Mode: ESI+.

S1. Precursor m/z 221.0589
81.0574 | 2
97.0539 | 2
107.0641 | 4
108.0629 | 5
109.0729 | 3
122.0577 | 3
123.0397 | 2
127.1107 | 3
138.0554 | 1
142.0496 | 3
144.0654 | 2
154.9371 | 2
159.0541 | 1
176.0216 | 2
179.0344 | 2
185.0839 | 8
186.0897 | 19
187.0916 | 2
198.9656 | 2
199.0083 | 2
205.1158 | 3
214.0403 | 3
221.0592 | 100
Ion formula probably C10H10ClN4+. The call may need more than this one scan. Elutes at 1.0 min.

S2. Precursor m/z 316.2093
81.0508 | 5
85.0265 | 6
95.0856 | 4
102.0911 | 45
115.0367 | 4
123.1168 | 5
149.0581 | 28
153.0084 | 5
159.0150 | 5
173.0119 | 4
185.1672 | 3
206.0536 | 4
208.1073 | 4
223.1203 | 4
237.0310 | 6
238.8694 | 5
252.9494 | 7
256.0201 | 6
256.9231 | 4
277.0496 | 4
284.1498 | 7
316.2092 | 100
By mass alone: 123.1168 C9H15+, 95.0856 C7H11+. Elutes at 2.2 min.

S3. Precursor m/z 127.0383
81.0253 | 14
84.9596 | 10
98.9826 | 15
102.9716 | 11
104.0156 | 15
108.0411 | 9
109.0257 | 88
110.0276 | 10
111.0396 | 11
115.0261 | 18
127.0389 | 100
Ion formula probably C6H7O3+. The call may need more than this one scan. Elutes at 2.1 min.

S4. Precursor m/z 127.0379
81.0306 | 14
84.9470 | 8
84.9625 | 8
97.0290 | 9 C5H5O2+ (loss of CH2O)
102.9654 | 7
109.0281 | 71 C6H5O2+ (loss of H2O)
112.0322 | 11
125.0398 | 9
127.0379 | 100 C6H7O3+ (precursor)
Composition C6H7O3+; not identified further. A better scan would help confirm this. Estimated probability 0.98. Elutes at 1.3 min.

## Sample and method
Instrument: maXis
Study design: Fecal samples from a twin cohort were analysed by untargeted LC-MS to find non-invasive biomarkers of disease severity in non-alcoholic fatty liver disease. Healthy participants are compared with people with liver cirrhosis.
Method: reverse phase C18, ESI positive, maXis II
Run type: blank
Dataset: twin study
Keywords: fecal, NAFLD, twins
